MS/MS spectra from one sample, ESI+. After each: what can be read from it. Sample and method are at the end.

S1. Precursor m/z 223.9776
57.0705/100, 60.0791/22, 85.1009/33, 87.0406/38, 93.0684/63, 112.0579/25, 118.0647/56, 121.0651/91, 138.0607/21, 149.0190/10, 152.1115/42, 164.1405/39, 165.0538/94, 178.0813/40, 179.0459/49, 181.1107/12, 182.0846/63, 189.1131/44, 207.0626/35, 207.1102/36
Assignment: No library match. No confident formula. tR 2.3 min.

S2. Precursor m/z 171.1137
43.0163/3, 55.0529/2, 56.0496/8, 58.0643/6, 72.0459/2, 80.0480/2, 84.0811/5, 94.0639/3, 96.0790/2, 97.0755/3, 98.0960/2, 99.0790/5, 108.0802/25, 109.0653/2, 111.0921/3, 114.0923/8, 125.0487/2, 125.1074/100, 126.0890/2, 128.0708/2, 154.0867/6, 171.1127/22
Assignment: Ion C8H15N2O2+, likely [M+H]+ of C8H14N2O2; structure open. Likely class: Carboxylic acids and derivatives. tR 2.9 min.
Peak assignments: 56.0496: C3H6N+ | 58.0643: C3H8N+ | 84.0811: C5H10N+ loss of C3H5NO2 | 108.0802: C7H10N+ loss of CH5NO2 | 125.1074: C7H13N2+ loss of CH2O2 | 154.0867: C8H12NO2+ loss of NH3 | 171.1127: C8H15N2O2+ (precursor)

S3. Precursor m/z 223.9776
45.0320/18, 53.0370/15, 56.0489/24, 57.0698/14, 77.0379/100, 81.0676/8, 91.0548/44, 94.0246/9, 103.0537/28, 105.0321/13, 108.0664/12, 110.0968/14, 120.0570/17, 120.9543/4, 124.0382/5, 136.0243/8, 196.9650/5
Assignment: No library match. No confident formula. tR 2.4 min.

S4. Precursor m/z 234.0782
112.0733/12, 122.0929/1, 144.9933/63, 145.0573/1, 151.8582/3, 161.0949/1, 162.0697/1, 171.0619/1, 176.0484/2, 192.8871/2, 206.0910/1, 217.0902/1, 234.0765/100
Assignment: Ion C7H17NNaO4S+, likely [M+Na]+ of C7H17NO4S; structure open. Likely class: Organic sulfonic acids and derivatives. tR 2.2 min.
Peak assignments: 112.0733: C4H11NNaO+ | 144.9933: C3H6NaO3S+ loss of C4H11NO | 234.0765: C7H17NNaO4S+ (precursor)
Possible structures for C7H17NO4S [M+Na]+ (probability): C[N+](C)(CCO)CCCS(=O)(=O)[O-]: 0.32 | not listed: 0.68

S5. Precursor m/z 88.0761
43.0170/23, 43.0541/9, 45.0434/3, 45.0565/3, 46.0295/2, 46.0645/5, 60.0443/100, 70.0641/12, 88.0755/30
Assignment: [M+H]+ of C4H9NO; best candidate, uncertain: N-ethylacetamide, CCNC(C)=O. tR 2.2 min.
Peak assignments: 43.0170: C2H3O+ loss of C2H7N | 43.0541: C3H7+ loss of CH3NO | 46.0645: C2H8N+ loss of C2H2O | 60.0443: C2H6NO+ loss of C2H4 | 70.0641: C4H8N+ loss of H2O | 88.0755: C4H10NO+ (precursor)
Possible structures for C4H9NO [M+H]+ (probability): N-ethylacetamide, CCNC(C)=O: 0.62 | not listed: 0.38

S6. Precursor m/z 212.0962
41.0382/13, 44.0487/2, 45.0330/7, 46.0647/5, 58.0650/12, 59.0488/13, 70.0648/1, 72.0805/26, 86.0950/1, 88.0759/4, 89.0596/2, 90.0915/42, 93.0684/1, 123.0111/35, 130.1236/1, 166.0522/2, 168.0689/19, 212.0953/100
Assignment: Ion formula C7H18NO4S+; adduct and structure open. Likely class: Organic sulfonic acids and derivatives. tR 2.6 min.
Peak assignments: 41.0382: C3H5+ | 44.0487: C2H6N+ | 45.0330: C2H5O+ | 46.0647: C2H8N+ | 58.0650: C3H8N+ | 59.0488: C3H7O+ | 72.0805: C4H10N+ | 88.0759: C4H10NO+ | 89.0596: C4H9O2+ | 90.0915: C4H12NO+ | 123.0111: C3H7O3S+ loss of C4H11NO | 168.0689: C5H14NO3S+ loss of C2H4O | 212.0953: C7H18NO4S+ (precursor)
Possible structures for C7H17NO4S [M+H]+ (probability): C[N+](C)(CCO)CCCS(=O)(=O)[O-]: 0.30 | not listed: 0.70

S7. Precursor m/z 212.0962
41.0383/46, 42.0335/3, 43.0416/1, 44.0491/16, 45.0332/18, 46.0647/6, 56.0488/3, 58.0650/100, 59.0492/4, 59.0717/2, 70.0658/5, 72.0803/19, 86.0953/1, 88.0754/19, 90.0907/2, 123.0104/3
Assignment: [M]+ of C7H18NO4S, probably C[N+](C)(CCO)CCCS(=O)(=O)[O-]. tR 2.8 min.
Peak assignments: 41.0383: C3H5+ | 44.0491: C2H6N+ | 45.0332: C2H5O+ | 46.0647: C2H8N+ | 58.0650: C3H8N+ dimethyliminium | 70.0658: C4H8N+ | 72.0803: C4H10N+ | 88.0754: C4H10NO+
Possible structures for C7H17NO4S [M]+ (probability): C[N+](C)(CCO)CCCS(=O)(=O)[O-]: 0.81 | not listed: 0.19

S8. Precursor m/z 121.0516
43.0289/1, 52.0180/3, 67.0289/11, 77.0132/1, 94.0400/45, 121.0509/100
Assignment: [M+H]+ of C5H4N4, probably Purine, c1ncc2nc[nH]c2n1. tR 3.1 min.
Peak assignments: 52.0180: C3H2N+ loss of C2H3N3 | 67.0289: C3H3N2+ loss of C2H2N2 | 94.0400: C4H4N3+ loss of HCN | 121.0509: C5H5N4+ (precursor)
Possible structures for C5H4N4 [M+H]+ (probability): Purine, c1ncc2nc[nH]c2n1: 0.86 | not listed: 0.14

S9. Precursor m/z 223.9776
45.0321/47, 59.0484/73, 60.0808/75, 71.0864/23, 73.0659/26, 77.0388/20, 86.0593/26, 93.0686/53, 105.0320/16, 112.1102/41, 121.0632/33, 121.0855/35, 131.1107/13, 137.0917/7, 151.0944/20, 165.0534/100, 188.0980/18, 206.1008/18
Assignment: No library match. No confident formula. tR 2.4 min.

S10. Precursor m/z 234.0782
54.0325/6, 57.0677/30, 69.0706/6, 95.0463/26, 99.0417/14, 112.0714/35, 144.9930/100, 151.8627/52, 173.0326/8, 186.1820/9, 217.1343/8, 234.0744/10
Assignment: Ion C7H17NNaO4S+, likely [M+Na]+ of C7H17NO4S; structure open. Likely class: Organic sulfonic acids and derivatives. This scan alone may not settle the call. tR 2.2 min.
Peak assignments: 69.0706: C5H9+ | 95.0463: C4H8NaO+ | 99.0417: C3H8NaO2+ | 144.9930: C3H6NaO3S+ loss of C4H11NO | 234.0744: C7H17NNaO4S+ (precursor)
Possible structures for C7H17NO4S [M+Na]+ (probability): C[N+](C)(CCO)CCCS(=O)(=O)[O-]: 0.46 | not listed: 0.54

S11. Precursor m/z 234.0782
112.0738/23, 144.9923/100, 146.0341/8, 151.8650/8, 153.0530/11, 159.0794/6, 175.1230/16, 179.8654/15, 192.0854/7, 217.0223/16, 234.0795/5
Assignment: Ion C7H17NNaO4S+, likely [M+Na]+ of C7H17NO4S; structure open. This scan alone may not settle the call. tR 3.1 min.
Peak assignments: 112.0738: C4H11NNaO+ | 144.9923: C3H6NaO3S+ loss of C4H11NO
Possible structures for C7H17NO4S [M+Na]+ (probability): C[N+](C)(CCO)CCCS(=O)(=O)[O-]: 0.46 | not listed: 0.54

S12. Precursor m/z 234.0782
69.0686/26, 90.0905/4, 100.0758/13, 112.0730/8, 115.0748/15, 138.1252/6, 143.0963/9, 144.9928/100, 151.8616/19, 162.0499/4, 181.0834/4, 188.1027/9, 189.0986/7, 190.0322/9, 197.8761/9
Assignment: Ion C7H17NNaO4S+, likely [M+Na]+ of C7H17NO4S; structure open. Likely class: Organic sulfonic acids and derivatives. This scan alone may not settle the call. tR 2.2 min.
Peak assignments: 100.0758: C5H10NO+ | 112.0730: C4H11NNaO+ | 115.0748: C6H11O2+ | 138.1252: C7H17NNa+ loss of O4S | 144.9928: C3H6NaO3S+ loss of C4H11NO
Possible structures for C7H17NO4S [M+Na]+ (probability): C[N+](C)(CCO)CCCS(=O)(=O)[O-]: 0.44 | not listed: 0.56

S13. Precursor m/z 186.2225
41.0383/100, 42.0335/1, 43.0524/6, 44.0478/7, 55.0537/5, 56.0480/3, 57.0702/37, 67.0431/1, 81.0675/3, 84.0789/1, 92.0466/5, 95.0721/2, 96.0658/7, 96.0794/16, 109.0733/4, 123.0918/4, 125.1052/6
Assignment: Ion formula C12H28N+; adduct and structure open. Likely class: Organonitrogen compounds. This scan alone may not settle the call. tR 3.0 min.
Peak assignments: 41.0383: C3H5+ | 55.0537: C4H7+ | 57.0702: C4H9+

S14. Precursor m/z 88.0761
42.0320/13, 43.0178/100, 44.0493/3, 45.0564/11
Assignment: Ion C4H10NO+, likely [M+H]+ of C4H9NO; structure open. tR 2.3 min.
Peak assignments: 43.0178: C2H3O+ loss of C2H7N
Possible structures for C4H9NO [M+H]+ (probability): N-ethylacetamide, CCNC(C)=O: 0.09 | ethyl ethanimidate, CCOC(C)=N: 0.05 | Dimethylacetamide, CC(=O)N(C)C: 0.04 | not listed: 0.82

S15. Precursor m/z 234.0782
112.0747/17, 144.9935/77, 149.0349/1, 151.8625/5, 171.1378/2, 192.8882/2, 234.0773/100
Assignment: Ion C7H17NNaO4S+, likely [M+Na]+ of C7H17NO4S; structure open. Likely class: Organic sulfonic acids and derivatives. This scan alone may not settle the call. tR 3.1 min.
Peak assignments: 112.0747: C6H10NO+ | 144.9935: C3H6NaO3S+ loss of C4H11NO | 234.0773: C7H17NNaO4S+ (precursor)
Possible structures for C7H17NO4S [M+Na]+ (probability): C[N+](C)(CCO)CCCS(=O)(=O)[O-]: 0.46 | not listed: 0.54

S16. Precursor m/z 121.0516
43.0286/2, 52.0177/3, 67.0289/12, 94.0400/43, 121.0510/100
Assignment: [M+H]+ of C5H4N4, probably Purine, c1ncc2nc[nH]c2n1. tR 2.7 min.
Peak assignments: 52.0177: C3H2N+ loss of C2H3N3 | 67.0289: C3H3N2+ loss of C2H2N2 | 94.0400: C4H4N3+ loss of HCN | 121.0510: C5H5N4+ (precursor)
Possible structures for C5H4N4 [M+H]+ (probability): Purine, c1ncc2nc[nH]c2n1: 0.86 | not listed: 0.14

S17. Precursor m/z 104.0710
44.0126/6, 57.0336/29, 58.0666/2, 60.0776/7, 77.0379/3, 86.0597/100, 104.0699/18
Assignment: [M+H]+ of C4H9NO2; a weak lead is 3-aminoisobutanoic acid, CC(CN)C(=O)O or something close to it. tR 2.9 min.
Peak assignments: 44.0126: CH2NO+ loss of C3H8O | 57.0336: C3H5O+ loss of CH5NO | 86.0597: C4H8NO+ loss of H2O | 104.0699: C4H10NO2+ (precursor)
Possible structures for C4H9NO2 [M+H]+ (probability): 3-aminoisobutanoic acid, CC(CN)C(=O)O: 0.40 | not listed: 0.60

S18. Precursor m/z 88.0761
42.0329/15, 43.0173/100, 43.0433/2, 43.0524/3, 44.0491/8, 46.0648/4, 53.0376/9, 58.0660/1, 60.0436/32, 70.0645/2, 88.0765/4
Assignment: [M+H]+ of C4H9NO; best candidate, uncertain: N-ethylacetamide, CCNC(C)=O. tR 2.5 min.
Peak assignments: 42.0329: C2H4N+ loss of C2H6O | 43.0173: C2H3O+ loss of C2H7N | 44.0491: C2H6N+ loss of C2H4O | 53.0376: C4H5+ loss of H2O + NH3 | 60.0436: C2H6NO+ loss of C2H4
Possible structures for C4H9NO [M+H]+ (probability): N-ethylacetamide, CCNC(C)=O: 0.63 | not listed: 0.37

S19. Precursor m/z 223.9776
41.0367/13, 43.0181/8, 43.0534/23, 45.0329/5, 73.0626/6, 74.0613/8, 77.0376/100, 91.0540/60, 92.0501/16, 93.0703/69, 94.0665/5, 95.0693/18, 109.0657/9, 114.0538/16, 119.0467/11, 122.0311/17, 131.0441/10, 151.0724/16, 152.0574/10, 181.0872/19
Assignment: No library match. No confident formula. tR 2.4 min.

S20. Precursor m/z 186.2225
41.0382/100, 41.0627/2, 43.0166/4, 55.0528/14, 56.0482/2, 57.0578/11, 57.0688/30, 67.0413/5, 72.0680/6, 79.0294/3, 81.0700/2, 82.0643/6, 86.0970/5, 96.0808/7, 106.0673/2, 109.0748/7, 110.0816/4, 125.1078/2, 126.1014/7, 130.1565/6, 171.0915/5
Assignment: Ion formula C12H28N+; adduct and structure open. Likely class: Organonitrogen compounds. This scan alone may not settle the call. tR 3.0 min.
Peak assignments: 41.0382: C3H5+ | 57.0688: C4H9+ | 86.0970: C5H12N+

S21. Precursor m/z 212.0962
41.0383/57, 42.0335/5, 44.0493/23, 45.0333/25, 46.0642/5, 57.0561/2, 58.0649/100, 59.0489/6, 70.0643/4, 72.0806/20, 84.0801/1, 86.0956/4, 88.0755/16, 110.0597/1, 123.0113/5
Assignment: [M]+ of C7H18NO4S, probably C[N+](C)(CCO)CCCS(=O)(=O)[O-]. tR 2.7 min.
Peak assignments: 41.0383: C3H5+ | 42.0335: C2H4N+ | 44.0493: C2H6N+ | 45.0333: C2H5O+ | 46.0642: C2H8N+ | 58.0649: C3H8N+ dimethyliminium | 59.0489: C3H7O+ | 70.0643: C4H8N+ | 72.0806: C4H10N+ | 88.0755: C4H10NO+ | 123.0113: C3H7O3S+ loss of C4H11NO
Possible structures for C7H17NO4S [M]+ (probability): C[N+](C)(CCO)CCCS(=O)(=O)[O-]: 0.81 | not listed: 0.19

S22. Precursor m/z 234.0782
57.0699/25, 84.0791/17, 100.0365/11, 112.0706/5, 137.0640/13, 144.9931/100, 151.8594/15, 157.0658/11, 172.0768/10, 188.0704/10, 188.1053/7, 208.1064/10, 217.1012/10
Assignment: Tentative composition C7H17NNaO4S+. tR 3.0 min.
Peak assignments: 57.0699: C4H9+ | 100.0365: C2H7NNaO2+ | 144.9931: C3H6NaO3S+ loss of C4H11NO | 157.0658: C6H14NaOS+ loss of CH3NO3 | 172.0768: C6H15NNaOS+ loss of CH2O3 | 188.0704: C6H15NNaO2S+ loss of CH2O2
Possible structures for C7H17NO4S [M+Na]+ (probability): C[N+](C)(CCO)CCCS(=O)(=O)[O-]: 0.16 | 3-(butoxyamino)propane-1-sulfonic acid, CCCCONCCCS(=O)(=O)O: 0.04 | not listed: 0.80

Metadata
Species: Mus musculus
MS platform: Agilent 6545 series quadrupole
This injection: strain: C57BL/6; mouse group: B; material: feces; time: day 9
Project: Microbe-metabolite associations linked to the rebounding murine gut microbiome post-colonization with vancomycin resistant Enterococcus faecium
Repository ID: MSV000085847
